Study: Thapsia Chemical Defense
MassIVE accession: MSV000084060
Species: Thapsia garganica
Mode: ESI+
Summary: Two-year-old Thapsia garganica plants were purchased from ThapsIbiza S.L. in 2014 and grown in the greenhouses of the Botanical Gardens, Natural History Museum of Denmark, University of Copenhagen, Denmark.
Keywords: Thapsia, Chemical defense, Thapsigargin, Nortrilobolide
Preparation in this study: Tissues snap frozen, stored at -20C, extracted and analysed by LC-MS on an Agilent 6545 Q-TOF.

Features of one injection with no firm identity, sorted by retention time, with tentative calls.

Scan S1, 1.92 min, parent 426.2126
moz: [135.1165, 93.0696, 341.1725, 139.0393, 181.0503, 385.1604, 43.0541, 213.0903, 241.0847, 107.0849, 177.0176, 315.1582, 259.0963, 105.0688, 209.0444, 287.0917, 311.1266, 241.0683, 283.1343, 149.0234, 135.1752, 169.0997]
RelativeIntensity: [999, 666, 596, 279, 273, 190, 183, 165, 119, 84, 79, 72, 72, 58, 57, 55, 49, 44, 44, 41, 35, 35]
annotation: ["C10H15+", "C7H9+", null, "C7H7O3+", null, null, "C3H7+", "C14H13O2+", null, "C8H11+", "C9H5O4+", "C19H23O4+ loss of C2H9NO4", null, "C8H9+", "C10H9O5+", null, "C19H19O4+ loss of C2H13NO4", null, null, "C8H5O3+", null, null]
C21H32NO8+; most likely C21H28O8 as [M+NH4]+. No structure assigned.

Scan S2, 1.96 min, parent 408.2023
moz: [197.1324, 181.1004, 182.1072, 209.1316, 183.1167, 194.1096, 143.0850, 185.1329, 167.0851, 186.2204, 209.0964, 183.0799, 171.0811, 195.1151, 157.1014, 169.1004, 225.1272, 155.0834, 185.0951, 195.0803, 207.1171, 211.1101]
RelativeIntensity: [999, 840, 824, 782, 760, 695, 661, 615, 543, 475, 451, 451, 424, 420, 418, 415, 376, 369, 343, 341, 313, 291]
annotation: ["C15H17+", "C14H13+", null, "C16H17+ loss of C5H13NO7", "C14H15+", null, "C11H11+", "C14H17+", "C13H11+", null, "C15H13O+ loss of C6H17NO6", "C13H11O+", null, null, "C12H13+", "C13H13+", "C16H17O+ loss of C5H13NO6", null, "C13H13O+", "C14H11O+", "C16H15+", null]
Ion formula probably C21H30NO7+.

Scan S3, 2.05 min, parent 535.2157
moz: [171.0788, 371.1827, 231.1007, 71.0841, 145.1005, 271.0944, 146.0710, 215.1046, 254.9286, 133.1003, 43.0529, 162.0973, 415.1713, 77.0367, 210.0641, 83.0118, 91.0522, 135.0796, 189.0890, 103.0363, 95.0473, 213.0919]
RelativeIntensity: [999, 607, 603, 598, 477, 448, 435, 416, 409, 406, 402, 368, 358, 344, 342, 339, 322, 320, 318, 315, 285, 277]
Ion formula probably C25H36NaO11+.

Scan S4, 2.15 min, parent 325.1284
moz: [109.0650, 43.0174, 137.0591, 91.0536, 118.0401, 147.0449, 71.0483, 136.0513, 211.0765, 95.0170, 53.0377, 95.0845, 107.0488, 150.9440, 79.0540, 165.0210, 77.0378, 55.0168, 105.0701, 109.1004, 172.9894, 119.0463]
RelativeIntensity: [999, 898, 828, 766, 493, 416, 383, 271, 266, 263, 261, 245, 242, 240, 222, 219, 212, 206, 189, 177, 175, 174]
annotation: ["C7H9O+", "C2H3O+", "C8H9O2+ loss of C8H12O5", "C7H7+", "C8H6O+•", null, "C4H7O+", "C8H8O2+•", null, null, "C4H5+", "C7H11+", "C7H7O+", null, "C6H7+", null, "C6H5+", "C3H3O+", "C8H9+", "C8H13+", null, null]
Ion formula probably C16H21O7+.

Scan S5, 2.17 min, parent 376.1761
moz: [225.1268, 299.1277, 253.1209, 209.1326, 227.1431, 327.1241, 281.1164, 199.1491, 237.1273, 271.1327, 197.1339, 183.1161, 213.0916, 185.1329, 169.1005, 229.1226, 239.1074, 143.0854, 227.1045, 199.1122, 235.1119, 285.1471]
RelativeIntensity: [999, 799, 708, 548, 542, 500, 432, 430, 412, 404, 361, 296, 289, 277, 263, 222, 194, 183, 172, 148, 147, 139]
annotation: ["C16H17O+ loss of C4H9NO5", "C18H19O4+ loss of C2H7NO2", "C17H17O2+ loss of C3H9NO4", "C16H17+ loss of C4H9NO6", "C16H19O+ loss of C4H7NO5", null, "C18H17O3+ loss of C2H9NO3", null, "C17H17O+ loss of C3H9NO5", "C17H19O3+ loss of C3H7NO3", null, "C14H15+ loss of C6H11NO6", null, "C14H17+ loss of C6H9NO6", "C13H13+", "C15H17O2+ loss of C5H9NO4", null, "C11H11+", null, "C14H15O+ loss of C6H11NO5", "C17H15O+ loss of C3H11NO5", "C18H21O3+ loss of C2H5NO3"]
C20H26NO6+; most likely C20H22O6 as [M+NH4]+. No structure assigned.

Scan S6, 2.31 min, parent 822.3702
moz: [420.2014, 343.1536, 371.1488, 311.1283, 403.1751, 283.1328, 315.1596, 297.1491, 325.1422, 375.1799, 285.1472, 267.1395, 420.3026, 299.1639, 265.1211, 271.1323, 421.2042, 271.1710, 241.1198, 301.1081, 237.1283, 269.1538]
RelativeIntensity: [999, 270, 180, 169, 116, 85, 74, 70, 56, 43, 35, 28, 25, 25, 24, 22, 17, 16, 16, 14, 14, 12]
annotation: ["C22H30NO7+", "C20H23O5+", "C21H23O6+", "C19H19O4+", "C22H27O7+", "C18H19O3+", "C19H23O4+", "C19H21O3+", "C20H21O4+", "C21H27O6+", null, null, null, null, null, null, null, null, null, null, null, null]
C44H56NO14+; most likely C22H26O7 as [2M+NH4]+. No structure assigned. This ion alone may not settle the call.

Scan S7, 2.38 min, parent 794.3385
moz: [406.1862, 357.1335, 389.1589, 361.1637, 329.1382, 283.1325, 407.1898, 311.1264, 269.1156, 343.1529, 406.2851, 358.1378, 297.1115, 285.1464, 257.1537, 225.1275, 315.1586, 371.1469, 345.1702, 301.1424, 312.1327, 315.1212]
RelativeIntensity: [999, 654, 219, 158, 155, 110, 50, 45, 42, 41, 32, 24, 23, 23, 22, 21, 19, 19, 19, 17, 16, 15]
annotation: ["C21H28NO7+", "C20H21O6+", "C21H25O7+", "C20H25O6+", "C19H21O5+", "C18H19O3+", null, "C19H19O4+", "C17H17O3+", "C20H23O5+", null, null, null, null, null, null, null, null, null, null, null, null]
Tentatively CCC(C)C(=O)OC1C(OC(C)=O)c2c(ccc3ccc(=O)oc23)OC1(C)C or a related isomer (C21H24O7, [2M+NH4]+). This ion alone may not settle the call.

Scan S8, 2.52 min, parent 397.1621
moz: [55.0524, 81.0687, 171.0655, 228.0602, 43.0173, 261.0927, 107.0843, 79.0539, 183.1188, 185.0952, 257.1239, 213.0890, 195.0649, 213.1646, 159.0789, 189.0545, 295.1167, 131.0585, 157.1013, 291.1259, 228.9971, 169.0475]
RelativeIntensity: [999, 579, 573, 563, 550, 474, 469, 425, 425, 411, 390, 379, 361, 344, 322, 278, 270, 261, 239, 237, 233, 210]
annotation: [null, "C6H9+", "C8H11O4+", null, "C2H3O+", null, "C8H11+", "C6H7+", null, "C13H13O+", null, "C12H14NaO2+ loss of C9H12O4", "C10H11O4+", null, null, "C11H9O3+", "C15H19O6+ loss of C6H7Na", null, "C12H13+", null, null, "C6H10NaO4+"]
Ion formula probably C21H26NaO6+.

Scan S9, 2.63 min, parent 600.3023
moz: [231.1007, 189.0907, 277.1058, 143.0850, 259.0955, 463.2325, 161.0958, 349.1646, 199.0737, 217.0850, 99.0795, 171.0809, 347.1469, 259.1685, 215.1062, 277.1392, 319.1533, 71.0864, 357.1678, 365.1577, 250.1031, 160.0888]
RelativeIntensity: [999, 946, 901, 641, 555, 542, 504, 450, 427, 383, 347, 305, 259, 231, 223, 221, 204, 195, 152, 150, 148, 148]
annotation: ["C14H15O3+", "C12H13O2+", "C15H17O5+", "C11H11+", "C15H15O4+", "C25H35O8+ loss of C4H11NO4", "C11H13O+", "C19H25O6+", null, "C13H13O3+", "C6H11O+", "C12H11O+", "C19H23O6+", "C17H23O2+", "C14H15O2+", null, "C18H23O5+", null, null, "C19H25O7+", null, "C11H12O+•"]
C29H46NO12+; most likely C29H42O12 as [M+NH4]+. No structure assigned. This scan alone may not settle the call.

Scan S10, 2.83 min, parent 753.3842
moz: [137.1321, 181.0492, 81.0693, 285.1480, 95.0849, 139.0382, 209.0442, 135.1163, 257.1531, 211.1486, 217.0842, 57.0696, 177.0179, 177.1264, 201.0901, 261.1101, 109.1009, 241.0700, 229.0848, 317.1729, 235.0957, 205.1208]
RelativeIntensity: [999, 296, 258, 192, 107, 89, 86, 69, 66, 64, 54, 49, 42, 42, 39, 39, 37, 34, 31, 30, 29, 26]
Candidate ion formulas, none certain: C42H57O12+, score 0.73. The first would be C42H56O12 as [M+H]+. Under C42H57O12+: peaks explained: 285.1480 C18H21O3+, 257.1531 C17H21O2+, 211.1486 C16H19+, 209.0442 C10H9O5+, 181.0492 C9H9O4+, 177.1264 C12H17O+, 177.0179 C9H5O4+, 139.0382 C7H7O3+, 137.1321 C10H17+, 135.1163 C10H15+, 95.0849 C7H11+, 81.0693 C6H9+, 57.0696 C4H9+.

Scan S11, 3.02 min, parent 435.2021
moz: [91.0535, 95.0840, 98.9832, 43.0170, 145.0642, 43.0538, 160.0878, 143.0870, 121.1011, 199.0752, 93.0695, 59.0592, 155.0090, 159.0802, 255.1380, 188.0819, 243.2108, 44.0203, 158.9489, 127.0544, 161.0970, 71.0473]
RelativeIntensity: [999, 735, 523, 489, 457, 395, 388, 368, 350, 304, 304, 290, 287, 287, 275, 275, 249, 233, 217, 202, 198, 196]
annotation: ["C7H7+", null, null, "C2H3O+", "C10H9O+", "C3H7+", "C11H12O+•", null, "C9H13+", "C13H11O2+", "C7H9+", null, null, "C11H11O+", "C17H19O2+ loss of C6H12O6", "C12H12O2+•", "C18H27+ loss of C5H4O8", null, null, "C10H7+", null, null]
Ion formula probably C23H31O8+.

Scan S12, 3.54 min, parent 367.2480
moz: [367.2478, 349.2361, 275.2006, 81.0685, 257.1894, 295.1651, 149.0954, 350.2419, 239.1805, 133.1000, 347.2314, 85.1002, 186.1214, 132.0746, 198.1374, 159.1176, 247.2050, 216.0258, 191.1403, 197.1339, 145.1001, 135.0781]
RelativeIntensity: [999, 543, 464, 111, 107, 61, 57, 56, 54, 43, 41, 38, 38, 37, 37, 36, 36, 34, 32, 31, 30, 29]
annotation: ["C21H35O5+ (precursor)", "C21H33O4+ loss of H2O", "C18H27O2+ loss of C3H8O3", null, "C18H25O+ loss of C3H10O4", null, "C10H13O+", null, null, "C10H13+", null, "C6H13+", null, null, null, null, "C17H27O+ loss of C4H8O4", null, null, null, "C11H13+", null]
C21H35O5+; most likely C21H34O5 as [M+H]+. No structure assigned. This scan alone may not settle the call.

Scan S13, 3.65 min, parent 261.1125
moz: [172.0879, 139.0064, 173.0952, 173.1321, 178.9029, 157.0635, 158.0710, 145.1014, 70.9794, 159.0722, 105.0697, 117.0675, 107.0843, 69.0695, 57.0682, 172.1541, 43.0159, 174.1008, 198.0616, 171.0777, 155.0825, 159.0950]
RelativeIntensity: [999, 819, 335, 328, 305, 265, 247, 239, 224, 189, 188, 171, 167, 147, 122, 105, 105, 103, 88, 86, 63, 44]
annotation: ["C12H12O+•", null, "C12H13O+ loss of C3H4O3", "C13H17+ loss of C2O4", null, "C11H9O+ loss of C4H8O3", null, "C11H13+ loss of C4H4O4", null, null, "C8H9+ loss of C7H8O4", null, "C8H11+ loss of C7H6O4", "C5H9+ loss of C10H8O4", null, null, null, null, null, null, null, null]
Ion formula probably C15H17O4+.
Chance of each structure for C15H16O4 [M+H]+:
  0.25 Pseudoneolinderane, Cc1coc2c1C1C=C(CCC3OC3(C)C2)C(=O)O1
  0.09 C=C1C(=O)OC2CC3(C)C(=O)C=C(CC)C(C3=O)C12
  0.09 C=C1C(=O)OC2CC3(C)C(=O)C=C(CC)OC3=CC12
  0.57 something else

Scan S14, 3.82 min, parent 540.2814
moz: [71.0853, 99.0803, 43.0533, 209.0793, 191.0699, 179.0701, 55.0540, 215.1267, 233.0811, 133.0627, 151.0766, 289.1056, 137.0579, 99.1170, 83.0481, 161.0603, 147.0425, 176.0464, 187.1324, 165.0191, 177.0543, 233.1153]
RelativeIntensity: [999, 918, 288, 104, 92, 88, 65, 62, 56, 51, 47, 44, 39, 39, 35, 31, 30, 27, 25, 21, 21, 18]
annotation: ["C5H11+", "C6H11O+", "C3H7+", "C11H13O4+", "C11H11O3+", "C10H11O3+", "C4H7+", "C11H19O4+", "C13H13O4+", null, null, "C16H17O5+", null, null, null, null, null, null, null, null, null, null]
Tentatively Neohelmanthicin C, CC=C(C)C(=O)OC(c1cc(OC)c2c(c1)OCO2)C(C)OC(=O)C(C)(O)C(C)OC(=O)CCCCC or a related isomer (C27H38O10, [M+NH4]+). Likely class: Benzodioxoles.
Chance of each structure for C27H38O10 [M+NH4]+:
  0.33 Neohelmanthicin C, CC=C(C)C(=O)OC(c1cc(OC)c2c(c1)OCO2)C(C)OC(=O)C(C)(O)C(C)OC(=O)CCCCC
  0.67 something else

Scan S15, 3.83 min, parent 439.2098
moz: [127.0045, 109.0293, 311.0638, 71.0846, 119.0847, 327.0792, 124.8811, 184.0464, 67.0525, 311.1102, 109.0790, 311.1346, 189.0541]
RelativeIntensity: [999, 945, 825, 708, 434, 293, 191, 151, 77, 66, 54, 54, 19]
By mass alone: 119.0847 C9H11+, 71.0846 C5H11+.

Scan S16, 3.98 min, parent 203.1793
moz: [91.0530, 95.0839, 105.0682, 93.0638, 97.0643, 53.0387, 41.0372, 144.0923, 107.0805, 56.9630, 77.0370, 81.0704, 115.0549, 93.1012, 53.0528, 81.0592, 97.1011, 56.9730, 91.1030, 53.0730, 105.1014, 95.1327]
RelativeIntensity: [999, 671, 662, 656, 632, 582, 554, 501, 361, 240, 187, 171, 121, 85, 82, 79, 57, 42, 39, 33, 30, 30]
Ion formula probably C15H23+. Much of the strong signal is not assigned to this ion.

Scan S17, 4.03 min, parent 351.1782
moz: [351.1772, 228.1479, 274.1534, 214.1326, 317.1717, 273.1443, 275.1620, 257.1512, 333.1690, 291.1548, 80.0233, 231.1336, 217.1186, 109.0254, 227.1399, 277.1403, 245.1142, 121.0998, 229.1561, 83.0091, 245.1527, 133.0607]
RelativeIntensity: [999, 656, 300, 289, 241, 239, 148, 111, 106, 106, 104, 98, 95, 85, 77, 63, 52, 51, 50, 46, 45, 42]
Candidate ion formulas, none certain: C17H28NaO6+, score 0.11.

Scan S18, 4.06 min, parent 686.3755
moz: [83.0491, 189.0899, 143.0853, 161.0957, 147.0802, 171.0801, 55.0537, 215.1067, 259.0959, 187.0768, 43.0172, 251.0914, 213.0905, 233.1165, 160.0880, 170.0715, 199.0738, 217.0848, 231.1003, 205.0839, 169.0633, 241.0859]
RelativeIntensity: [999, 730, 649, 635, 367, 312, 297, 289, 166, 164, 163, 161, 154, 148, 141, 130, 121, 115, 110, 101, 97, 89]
annotation: ["C5H7O+", "C12H13O2+", "C11H11+", "C11H13O+", "C10H11O+", "C12H11O+", "C4H7+", "C14H15O2+", "C15H15O4+", null, "C2H3O+", "C13H15O5+", "C14H13O2+", "C14H17O3+", "C11H12O+•", "C12H10O+•", "C13H11O2+", "C13H13O3+", "C14H15O3+", null, null, "C15H13O3+"]
C34H56NO13+; most likely C34H52O13 as [M+NH4]+. No structure assigned.
Chance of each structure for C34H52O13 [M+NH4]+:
  0.43 CC=C(C)C(=O)OC1C(C)=C2C(C1OC(=O)CCCCCCC)C(C)(OC(C)=O)CC(OC(=O)CCC)C(O)(C(C)(O)C(=O)O)C2O
  0.57 something else

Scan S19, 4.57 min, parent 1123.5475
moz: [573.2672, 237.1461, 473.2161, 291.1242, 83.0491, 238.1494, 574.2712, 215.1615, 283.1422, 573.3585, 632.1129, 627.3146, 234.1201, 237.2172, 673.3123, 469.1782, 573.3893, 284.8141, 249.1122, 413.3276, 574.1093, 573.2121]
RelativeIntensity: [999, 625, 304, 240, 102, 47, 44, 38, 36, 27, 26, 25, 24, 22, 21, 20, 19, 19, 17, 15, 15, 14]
Ion formula probably C58H84NaO20+.

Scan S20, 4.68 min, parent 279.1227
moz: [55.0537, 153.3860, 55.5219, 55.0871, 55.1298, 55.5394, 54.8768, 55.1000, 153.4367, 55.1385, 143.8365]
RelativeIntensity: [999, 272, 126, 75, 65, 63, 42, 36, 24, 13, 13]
annotation: ["C4H7+", null, null, null, null, null, null, null, null, null, null]
The ion is C15H19O5+. This scan alone may not settle the call.
Chance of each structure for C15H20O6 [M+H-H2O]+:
  0.14 6,7-dihydrophomopsolide A, CC=C(C)C(=O)OC1C=CC(=O)OC1CCC(=O)C(C)O
  0.05 Phomopsolid B, CC=C(C)C(=O)OC1C=CC(=O)OC1C=CC(O)C(C)O
  0.81 something else

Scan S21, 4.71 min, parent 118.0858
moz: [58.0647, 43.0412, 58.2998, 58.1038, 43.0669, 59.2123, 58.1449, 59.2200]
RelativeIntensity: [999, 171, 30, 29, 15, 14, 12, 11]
annotation: ["C3H8N+ loss of C2H4O2", null, null, null, null, null, null, null]
The ion is C5H12NO2+.

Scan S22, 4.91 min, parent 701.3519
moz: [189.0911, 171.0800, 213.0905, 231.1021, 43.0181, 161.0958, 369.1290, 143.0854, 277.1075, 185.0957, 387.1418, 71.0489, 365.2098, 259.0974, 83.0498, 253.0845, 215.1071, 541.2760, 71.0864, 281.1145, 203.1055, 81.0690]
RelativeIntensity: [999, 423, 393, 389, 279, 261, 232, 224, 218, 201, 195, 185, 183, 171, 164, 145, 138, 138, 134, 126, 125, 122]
annotation: ["C12H13O2+", "C12H11O+", "C14H13O2+", "C14H15O3+", "C2H3O+", "C11H13O+", "C19H22NaO6+", "C11H11+", "C15H17O5+", "C13H13O+", null, "C4H7O+", "C24H29O3+", null, "C5H7O+", "C16H13O3+", "C14H15O2+", null, null, "C16H18NaO3+", "C13H15O2+", "C6H9+"]
Ion formula probably C36H54NaO12+. This scan alone may not settle the call.
